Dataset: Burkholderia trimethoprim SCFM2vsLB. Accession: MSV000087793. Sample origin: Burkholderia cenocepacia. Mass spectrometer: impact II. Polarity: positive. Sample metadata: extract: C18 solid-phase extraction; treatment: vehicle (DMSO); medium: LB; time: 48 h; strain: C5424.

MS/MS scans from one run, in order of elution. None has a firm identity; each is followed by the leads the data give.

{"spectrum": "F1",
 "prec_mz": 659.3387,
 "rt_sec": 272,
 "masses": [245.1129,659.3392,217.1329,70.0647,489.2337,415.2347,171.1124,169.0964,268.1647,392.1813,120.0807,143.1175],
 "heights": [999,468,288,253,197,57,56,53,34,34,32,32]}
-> [M+H]+ of C32H46N6O9; probably CC(NC(=O)C(N)C(C)C)C(=O)N1CCCC1C(=O)NC(Cc1ccccc1)C(=O)N1CCCC1C(=O)NC(CCC(=O)O)C(=O)O or a near isomer. Likely class: Carboxylic acids and derivatives. (p = 0.78).
Structure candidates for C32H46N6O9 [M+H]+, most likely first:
CC(NC(=O)C(N)C(C)C)C(=O)N1CCCC1C(=O)NC(Cc1ccccc1)C(=O)N1CCCC1C(=O)NC(CCC(=O)O)C(=O)O (0.78)
none of these (0.22)

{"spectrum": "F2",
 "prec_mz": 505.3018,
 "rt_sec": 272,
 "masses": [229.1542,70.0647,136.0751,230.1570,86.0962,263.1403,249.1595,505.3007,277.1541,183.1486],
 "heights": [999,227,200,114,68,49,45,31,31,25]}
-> [M+H]+ of C26H40N4O6; a weak lead is CCC(C)C(NC(=O)C1CCCN1C(=O)C(NC(=O)C(N)Cc1ccc(O)cc1)C(C)CC)C(=O)O or something close to it. (p = 0.53)

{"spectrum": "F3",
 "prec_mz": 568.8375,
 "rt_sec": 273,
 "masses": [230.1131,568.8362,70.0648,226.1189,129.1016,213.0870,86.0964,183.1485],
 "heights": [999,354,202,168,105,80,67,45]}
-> By mass alone: 86.0964 C5H12N+, 70.0648 C4H8N+. Commonly read as 70.0648 (proline immonium), though other structures fit.
